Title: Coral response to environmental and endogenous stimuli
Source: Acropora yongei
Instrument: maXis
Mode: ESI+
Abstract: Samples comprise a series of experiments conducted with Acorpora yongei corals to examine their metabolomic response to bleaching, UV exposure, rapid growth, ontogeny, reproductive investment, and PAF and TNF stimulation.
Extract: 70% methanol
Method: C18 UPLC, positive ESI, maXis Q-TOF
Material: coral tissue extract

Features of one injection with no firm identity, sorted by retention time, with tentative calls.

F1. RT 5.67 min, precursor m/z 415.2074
119.0849 [100] | 135.0809 [21] C9H11O+ | 252.0916 [21] | 393.0699 [19] | 100.9716 [17] | 103.0555 [16] C8H7+ | 269.1488 [16] C16H22NaO2+ | 195.0794 [16] | 111.0416 [15] C4H8NaO2+ | 116.0630 [15] | 195.0349 [15] | 91.0533 [15] | 237.1467 [15] | 120.0902 [14] | 213.8939 [14] | 364.8364 [13] | 105.0637 [13] | 115.0554 [13] C9H7+ | 145.0660 [12] C10H9O+ | 298.0563 [12] | 265.1257 [12] | 333.1393 [12]
Ion formula probably C22H32NaO6+. (p = 0.55)

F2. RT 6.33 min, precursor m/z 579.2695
353.2652 [100] | 354.2696 [30] | 230.9931 [29] | 249.0039 [19] | 453.2845 [12] | 576.3840 [12] | 341.0555 [11] | 363.2037 [11] | 579.2737 [11] C28H45NaO9P+ (precursor) | 395.2865 [10] | 577.3950 [10] | 355.2739 [9] | 445.2380 [9] | 237.1436 [8] C12H22NaO3+ | 413.3368 [8] | 491.2554 [8] | 540.2151 [8] | 341.1344 [8] | 482.2415 [8] | 133.0348 [7] | 115.0351 [7] C3H8NaO3+ | 212.9839 [7]
Ion formula probably C28H45NaO9P+. Another ion of the same compound would help confirm this. (p = 0.78)

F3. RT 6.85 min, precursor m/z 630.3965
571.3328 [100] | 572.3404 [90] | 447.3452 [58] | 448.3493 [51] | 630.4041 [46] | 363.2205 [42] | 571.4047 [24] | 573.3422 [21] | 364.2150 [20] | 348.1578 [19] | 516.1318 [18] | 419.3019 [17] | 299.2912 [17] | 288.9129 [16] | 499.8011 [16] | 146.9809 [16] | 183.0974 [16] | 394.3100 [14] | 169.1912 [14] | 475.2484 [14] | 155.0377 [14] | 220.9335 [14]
Ion formula probably C34H58NNaO6P+. Another ion of the same compound would help confirm this.

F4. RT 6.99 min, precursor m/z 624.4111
184.0737 [100] | 185.0829 [15] | 463.3397 [9] | 422.3145 [8] | 200.9489 [8] | 209.0867 [7] | 224.1007 [7] | 265.1321 [7] | 466.2110 [7] | 511.2150 [7] | 569.3688 [6] | 222.0885 [6] C8H17NO4P+ | 289.1901 [6] C15H30O3P+ | 622.0198 [6] | 216.9228 [6] | 416.8682 [6] | 321.2423 [6] C20H33O3+ | 111.1150 [6] C8H15+ | 226.9564 [6] | 228.9561 [6] | 309.8980 [5] | 380.9025 [5]
Tentatively the lipid LPC 26:6 (C34H58NO7P, [M+H]+). This scan alone may not settle the call. (p = 0.58)

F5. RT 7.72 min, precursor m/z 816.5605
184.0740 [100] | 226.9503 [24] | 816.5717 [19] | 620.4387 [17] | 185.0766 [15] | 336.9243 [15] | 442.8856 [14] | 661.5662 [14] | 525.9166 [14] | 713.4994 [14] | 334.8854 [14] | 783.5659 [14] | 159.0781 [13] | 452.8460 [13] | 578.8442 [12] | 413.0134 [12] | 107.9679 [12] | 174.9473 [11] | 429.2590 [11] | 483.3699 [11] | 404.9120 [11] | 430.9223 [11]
Ion formula probably C47H79NO8P+. This scan alone may not settle the call.

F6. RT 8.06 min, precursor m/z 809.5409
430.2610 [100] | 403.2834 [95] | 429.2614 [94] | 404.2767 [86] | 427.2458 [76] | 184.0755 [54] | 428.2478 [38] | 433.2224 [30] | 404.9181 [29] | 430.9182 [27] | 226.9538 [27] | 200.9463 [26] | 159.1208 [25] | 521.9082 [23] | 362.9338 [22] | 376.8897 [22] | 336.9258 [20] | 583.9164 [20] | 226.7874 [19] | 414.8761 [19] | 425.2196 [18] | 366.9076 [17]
Tentatively the lipid PC 36:7;O (C44H74NO9P, [M+NH4]+). (p = 0.56)

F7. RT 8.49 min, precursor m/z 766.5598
184.0721 [100] C5H15NO4P+ | 226.9514 [16] | 362.9247 [13] | 381.3000 [9] C23H41O4+ | 556.8732 [7] | 186.0731 [7] | 183.9439 [7] | 185.0807 [7] C9H13O4+ | 185.1063 [7] | 711.6235 [7] | 262.9236 [6] | 294.9379 [6] | 200.9517 [6] | 423.3745 [6] | 424.9156 [6] | 763.5414 [6] | 404.9117 [6] | 228.9562 [6] | 474.9359 [6] | 203.8140 [5] | 191.1743 [5] | 512.1785 [5]
Tentatively the lipid PC 32:0;O2 (C40H80NO10P, [M+H]+). This scan alone may not settle the call. (p = 0.68)

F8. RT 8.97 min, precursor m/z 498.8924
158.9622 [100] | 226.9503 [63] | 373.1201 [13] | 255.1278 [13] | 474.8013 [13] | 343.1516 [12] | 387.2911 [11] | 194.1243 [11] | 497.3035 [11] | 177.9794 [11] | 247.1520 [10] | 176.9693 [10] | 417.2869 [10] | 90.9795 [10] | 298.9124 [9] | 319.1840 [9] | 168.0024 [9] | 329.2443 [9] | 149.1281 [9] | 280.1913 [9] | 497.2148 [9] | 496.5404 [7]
Likely inorganic or metal-containing ion. This scan alone may not settle the call. (p = 0.74)

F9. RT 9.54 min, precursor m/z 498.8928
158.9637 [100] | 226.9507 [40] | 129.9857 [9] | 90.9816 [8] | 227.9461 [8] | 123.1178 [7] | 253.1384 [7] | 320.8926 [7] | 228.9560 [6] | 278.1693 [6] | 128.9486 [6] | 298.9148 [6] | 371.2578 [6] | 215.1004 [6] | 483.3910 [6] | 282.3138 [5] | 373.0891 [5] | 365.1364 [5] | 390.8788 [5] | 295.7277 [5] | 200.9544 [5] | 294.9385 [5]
Likely inorganic or metal-containing ion. (p = 0.80)

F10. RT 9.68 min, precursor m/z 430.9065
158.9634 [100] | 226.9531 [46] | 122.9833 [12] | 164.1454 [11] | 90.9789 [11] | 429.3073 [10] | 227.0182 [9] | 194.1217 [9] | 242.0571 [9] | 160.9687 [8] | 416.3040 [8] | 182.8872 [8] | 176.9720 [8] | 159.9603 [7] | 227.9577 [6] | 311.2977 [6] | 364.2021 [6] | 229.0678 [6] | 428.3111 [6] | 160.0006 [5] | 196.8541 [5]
Likely inorganic or metal-containing ion. This scan alone may not settle the call. (p = 0.65)

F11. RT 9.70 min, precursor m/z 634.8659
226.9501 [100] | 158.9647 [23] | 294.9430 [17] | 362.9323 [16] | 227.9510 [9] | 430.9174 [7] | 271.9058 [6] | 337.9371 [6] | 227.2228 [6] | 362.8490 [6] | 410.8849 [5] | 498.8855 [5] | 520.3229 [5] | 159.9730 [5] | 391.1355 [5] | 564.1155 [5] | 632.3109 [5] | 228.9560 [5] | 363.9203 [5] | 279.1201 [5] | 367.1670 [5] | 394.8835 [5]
Likely inorganic or metal-containing ion. This scan alone may not settle the call. (p = 0.73)

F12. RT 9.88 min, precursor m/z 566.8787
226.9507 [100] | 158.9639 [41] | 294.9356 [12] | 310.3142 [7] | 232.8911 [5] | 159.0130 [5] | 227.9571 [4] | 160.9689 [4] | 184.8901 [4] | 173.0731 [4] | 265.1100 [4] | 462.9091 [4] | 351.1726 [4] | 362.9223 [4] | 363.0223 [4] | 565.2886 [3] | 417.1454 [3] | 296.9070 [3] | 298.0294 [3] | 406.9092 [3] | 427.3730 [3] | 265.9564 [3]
Likely inorganic or metal-containing ion. (p = 0.80)

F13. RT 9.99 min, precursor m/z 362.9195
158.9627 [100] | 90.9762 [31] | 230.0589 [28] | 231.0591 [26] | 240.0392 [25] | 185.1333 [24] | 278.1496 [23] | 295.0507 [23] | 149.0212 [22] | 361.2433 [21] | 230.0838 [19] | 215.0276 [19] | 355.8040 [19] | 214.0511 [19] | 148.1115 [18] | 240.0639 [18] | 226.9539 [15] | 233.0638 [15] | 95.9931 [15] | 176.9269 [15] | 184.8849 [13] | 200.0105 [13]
Likely inorganic or metal-containing ion. This scan alone may not settle the call. (p = 0.73)

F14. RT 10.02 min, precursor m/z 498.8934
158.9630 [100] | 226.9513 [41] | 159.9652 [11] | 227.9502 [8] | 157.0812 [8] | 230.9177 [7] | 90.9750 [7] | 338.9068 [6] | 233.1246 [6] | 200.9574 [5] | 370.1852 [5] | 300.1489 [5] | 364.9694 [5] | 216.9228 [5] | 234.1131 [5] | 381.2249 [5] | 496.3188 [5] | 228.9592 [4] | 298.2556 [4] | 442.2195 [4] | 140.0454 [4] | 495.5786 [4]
Likely inorganic or metal-containing ion. (p = 0.80)

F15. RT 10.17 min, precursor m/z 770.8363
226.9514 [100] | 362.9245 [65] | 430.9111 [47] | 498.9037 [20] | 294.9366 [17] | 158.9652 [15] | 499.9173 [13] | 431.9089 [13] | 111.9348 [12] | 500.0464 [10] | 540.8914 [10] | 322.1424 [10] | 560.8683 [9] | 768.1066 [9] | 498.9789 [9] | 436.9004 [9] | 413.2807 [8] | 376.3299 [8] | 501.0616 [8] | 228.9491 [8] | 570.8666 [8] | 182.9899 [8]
Probably not a sample metabolite as such: salt cluster ion, C8H13O23S2Na10+. This scan alone may not settle the call. (p = 0.59)

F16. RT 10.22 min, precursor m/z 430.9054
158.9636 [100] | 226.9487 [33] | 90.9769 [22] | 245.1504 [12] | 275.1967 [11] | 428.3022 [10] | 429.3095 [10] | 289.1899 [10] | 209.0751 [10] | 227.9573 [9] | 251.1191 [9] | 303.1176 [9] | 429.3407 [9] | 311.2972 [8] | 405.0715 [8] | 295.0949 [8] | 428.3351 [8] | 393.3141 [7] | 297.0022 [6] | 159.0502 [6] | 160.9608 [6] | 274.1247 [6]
Likely inorganic or metal-containing ion. This scan alone may not settle the call. (p = 0.57)

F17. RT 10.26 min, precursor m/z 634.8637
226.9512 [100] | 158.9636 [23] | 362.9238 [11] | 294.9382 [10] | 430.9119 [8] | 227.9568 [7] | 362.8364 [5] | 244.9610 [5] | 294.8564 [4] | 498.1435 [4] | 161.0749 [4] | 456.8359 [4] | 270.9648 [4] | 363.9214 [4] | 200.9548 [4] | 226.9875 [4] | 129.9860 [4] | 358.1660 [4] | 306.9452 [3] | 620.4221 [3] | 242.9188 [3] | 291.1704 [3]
Likely inorganic or metal-containing ion. (p = 0.80)

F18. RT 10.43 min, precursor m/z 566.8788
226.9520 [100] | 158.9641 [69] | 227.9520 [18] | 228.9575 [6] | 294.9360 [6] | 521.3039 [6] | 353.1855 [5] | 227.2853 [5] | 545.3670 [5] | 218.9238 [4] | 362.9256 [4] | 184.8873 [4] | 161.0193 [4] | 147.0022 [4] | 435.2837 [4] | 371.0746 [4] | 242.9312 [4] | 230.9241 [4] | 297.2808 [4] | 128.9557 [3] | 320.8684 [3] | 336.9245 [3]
Likely inorganic or metal-containing ion. (p = 0.80)

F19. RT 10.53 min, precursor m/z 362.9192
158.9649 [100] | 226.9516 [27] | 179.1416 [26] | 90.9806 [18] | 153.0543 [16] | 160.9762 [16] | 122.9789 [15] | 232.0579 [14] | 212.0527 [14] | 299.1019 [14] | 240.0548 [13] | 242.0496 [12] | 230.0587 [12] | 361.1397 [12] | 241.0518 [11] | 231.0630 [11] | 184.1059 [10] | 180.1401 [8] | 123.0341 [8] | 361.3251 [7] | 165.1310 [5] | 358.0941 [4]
Likely inorganic or metal-containing ion. This scan alone may not settle the call. (p = 0.75)

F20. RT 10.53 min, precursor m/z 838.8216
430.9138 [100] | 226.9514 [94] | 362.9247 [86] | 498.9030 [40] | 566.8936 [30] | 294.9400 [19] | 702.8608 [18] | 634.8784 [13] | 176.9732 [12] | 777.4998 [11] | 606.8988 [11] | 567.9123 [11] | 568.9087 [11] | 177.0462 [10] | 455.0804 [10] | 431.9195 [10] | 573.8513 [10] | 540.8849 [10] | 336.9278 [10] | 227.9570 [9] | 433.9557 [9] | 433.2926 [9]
Probably not a sample metabolite as such: salt cluster ion, C9H11N2O25Na11K+. This scan alone may not settle the call. (p = 0.58)

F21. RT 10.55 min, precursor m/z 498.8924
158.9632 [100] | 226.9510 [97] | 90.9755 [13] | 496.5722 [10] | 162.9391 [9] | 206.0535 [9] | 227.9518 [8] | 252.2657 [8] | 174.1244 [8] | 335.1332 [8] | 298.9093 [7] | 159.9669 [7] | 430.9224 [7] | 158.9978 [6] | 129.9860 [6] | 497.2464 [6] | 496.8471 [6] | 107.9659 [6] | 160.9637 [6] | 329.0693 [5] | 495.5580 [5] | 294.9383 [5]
Likely inorganic or metal-containing ion. (p = 0.80)

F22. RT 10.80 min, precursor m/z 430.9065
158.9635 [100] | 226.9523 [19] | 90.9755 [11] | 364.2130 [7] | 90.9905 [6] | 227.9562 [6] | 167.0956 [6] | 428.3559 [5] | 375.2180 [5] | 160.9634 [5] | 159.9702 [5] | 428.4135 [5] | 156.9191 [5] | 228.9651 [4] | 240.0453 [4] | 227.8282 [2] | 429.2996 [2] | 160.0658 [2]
Likely inorganic or metal-containing ion. (p = 0.80)
